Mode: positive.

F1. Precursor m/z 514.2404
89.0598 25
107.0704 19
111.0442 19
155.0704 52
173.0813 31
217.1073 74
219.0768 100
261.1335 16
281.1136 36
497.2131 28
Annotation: Tentative composition C23H36N3O10+. Retention 445 s.
Annotated peaks: 497.2131 C23H33N2O10+ loss of NH3; 281.1136 C13H17N2O5+; 261.1335 C12H21O6+; 219.0768 C11H11N2O3+; 217.1073 C10H17O5+; 173.0813 C8H13O4+; 155.0704 C8H11O3+; 111.0442 C6H7O2+; 107.0704 C4H11O3+; 89.0598 C4H9O2+

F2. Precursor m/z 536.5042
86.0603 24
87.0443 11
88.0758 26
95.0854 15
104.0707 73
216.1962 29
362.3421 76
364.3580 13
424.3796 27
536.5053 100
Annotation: Tentative composition C34H66NO3+. Retention 713 s.
Annotated peaks: 536.5053 C34H66NO3+ (precursor); 424.3796 C26H50NO3+ loss of C8H16; 364.3580 C24H46NO+ loss of C10H20O2; 362.3421 C24H44NO+ loss of C10H22O2; 216.1962 C12H26NO2+; 104.0707 C4H10NO2+; 95.0854 C7H11+; 88.0758 C4H10NO+; 87.0443 C4H7O2+; 86.0603 C4H8NO+

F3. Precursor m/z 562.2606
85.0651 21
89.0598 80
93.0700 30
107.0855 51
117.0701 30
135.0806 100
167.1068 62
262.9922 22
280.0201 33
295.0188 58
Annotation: Tentative formulas, best first: C24H40N3O12+ (92% of fragment height). By mass alone: 135.0806 C9H11O+, 117.0701 C9H9+, 107.0855 C8H11+, 93.0700 C7H9+, 89.0598 C4H9O2+, 85.0651 C5H9O+. Retention 702 s.

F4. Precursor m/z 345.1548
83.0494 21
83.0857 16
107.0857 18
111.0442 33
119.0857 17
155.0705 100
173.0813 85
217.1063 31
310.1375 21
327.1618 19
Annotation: Tentative composition C16H25O8+. Retention 346 s.
Annotated peaks: 217.1063 C10H17O5+ loss of C6H8O3; 173.0813 C8H13O4+ loss of C8H12O4; 155.0705 C8H11O3+ loss of C8H14O5; 119.0857 C9H11+; 111.0442 C6H7O2+; 107.0857 C8H11+; 83.0857 C6H11+; 83.0494 C5H7O+

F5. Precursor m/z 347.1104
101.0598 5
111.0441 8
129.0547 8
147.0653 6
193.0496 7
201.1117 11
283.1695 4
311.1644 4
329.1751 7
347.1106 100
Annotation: C16H20NaO7+; most likely C16H20O7 as [M+Na]+. No structure assigned. This ion alone may not settle the call. Retention 398 s.
Annotated peaks: 347.1106 C16H20NaO7+ (precursor); 201.1117 C10H17O4+ loss of C6H3NaO3; 193.0496 C10H9O4+ loss of C6H11NaO3; 147.0653 C6H11O4+; 129.0547 C6H9O3+; 111.0441 C6H7O2+; 101.0598 C5H9O2+

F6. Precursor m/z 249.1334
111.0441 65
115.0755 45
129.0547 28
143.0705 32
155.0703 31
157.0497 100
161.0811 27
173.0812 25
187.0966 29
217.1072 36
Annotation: C11H21O6+; most likely C11H20O6 as [M+H]+. No structure assigned. Retention 873 s.
Annotated peaks: 217.1072 C10H17O5+ loss of CH4O; 187.0966 C9H15O4+ loss of C2H6O2; 173.0812 C8H13O4+ loss of C3H8O2; 161.0811 C7H13O4+ loss of C4H8O2; 155.0703 C8H11O3+ loss of C3H10O3; 143.0705 C7H11O3+ loss of C4H10O3; 129.0547 C6H9O3+ loss of C5H12O3; 115.0755 C6H11O2+ loss of C5H10O4; 111.0441 C6H7O2+ loss of C5H14O4
Structure candidates for C11H20O6 [M+H]+, most likely first: 6-O-[2-(2-hydroxyethoxy)ethyl] 1-O-methyl hexanedioate, COC(=O)CCCCC(=O)OCCOCCO (in silico) 0.13; O=C(O)CCCCCC(=O)OCCOCCO (in silico) 0.04; something else 0.83

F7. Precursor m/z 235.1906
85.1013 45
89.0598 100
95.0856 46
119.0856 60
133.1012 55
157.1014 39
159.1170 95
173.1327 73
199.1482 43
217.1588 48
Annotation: C12H27O4+; most likely C12H26O4 as [M+H]+. No structure assigned. Retention 469 s.

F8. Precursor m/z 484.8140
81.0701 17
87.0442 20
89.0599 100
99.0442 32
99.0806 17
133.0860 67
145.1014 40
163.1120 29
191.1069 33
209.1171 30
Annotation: By mass alone: 163.1120 C11H15O+, 145.1014 C11H13+, 133.0860 C6H13O3+, 99.0806 C6H11O+, 99.0442 C5H7O2+, 89.0599 C4H9O2+, 87.0442 C4H7O2+, 81.0701 C6H9+. Retention 444 s.

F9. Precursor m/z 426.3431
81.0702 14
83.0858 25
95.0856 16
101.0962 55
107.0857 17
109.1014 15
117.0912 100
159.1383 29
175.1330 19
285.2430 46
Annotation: By mass alone: 159.1383 C9H19O2+, 117.0912 C6H13O2+, 109.1014 C8H13+, 107.0857 C8H11+, 101.0962 C6H13O+, 95.0856 C7H11+, 83.0858 C6H11+, 81.0702 C6H9+. Retention 571 s.

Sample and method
Source given for the study: environmental samples
Mass spectrometer: Q Exactive
Study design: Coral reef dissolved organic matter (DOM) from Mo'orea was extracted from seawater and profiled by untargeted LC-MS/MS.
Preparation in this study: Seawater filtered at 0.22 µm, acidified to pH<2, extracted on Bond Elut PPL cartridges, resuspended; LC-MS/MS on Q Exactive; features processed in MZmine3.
Method: Q Exactive LC-MS/MS, PPL extract
Material: seawater DOM (PPL extract)
Setting: coral reef, Mo'orea
Data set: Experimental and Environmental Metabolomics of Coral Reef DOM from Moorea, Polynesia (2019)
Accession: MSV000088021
